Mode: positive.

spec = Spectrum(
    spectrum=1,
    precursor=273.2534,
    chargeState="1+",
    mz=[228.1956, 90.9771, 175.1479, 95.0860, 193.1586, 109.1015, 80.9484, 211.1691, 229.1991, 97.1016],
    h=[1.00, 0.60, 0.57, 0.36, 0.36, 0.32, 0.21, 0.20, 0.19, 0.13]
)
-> Neutral losses: C2H7N to 228.1956. Low-mass fragments fit 97.1016 C7H13+. Retention 4.1 min.

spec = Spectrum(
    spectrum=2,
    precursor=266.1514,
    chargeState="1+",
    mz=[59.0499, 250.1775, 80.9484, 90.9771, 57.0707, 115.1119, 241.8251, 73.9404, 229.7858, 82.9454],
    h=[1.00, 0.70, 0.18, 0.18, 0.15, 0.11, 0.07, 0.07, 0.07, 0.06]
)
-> Likely formula C13H25NO2 ([M+K]+, ion C13H25KNO2+). This ion alone may not settle the call. (p = 0.77). Retention 4.1 min.
Peak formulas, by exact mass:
  115.1119 C7H15O+
  59.0499 C3H7O+
  57.0707 C4H9+

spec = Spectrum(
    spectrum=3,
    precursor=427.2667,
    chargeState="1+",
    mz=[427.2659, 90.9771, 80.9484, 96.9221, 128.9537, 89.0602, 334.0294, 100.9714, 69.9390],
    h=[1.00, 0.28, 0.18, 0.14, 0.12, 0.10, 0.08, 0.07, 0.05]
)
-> Ion formula C21H40NaO7+; adduct and structure open. This ion alone may not settle the call. Retention 4.1 min.

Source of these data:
Organism: Homo sapiens
MS platform: Q Exactive
Study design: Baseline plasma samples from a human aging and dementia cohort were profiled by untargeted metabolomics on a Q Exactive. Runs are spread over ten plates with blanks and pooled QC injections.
Material: blood plasma
Study: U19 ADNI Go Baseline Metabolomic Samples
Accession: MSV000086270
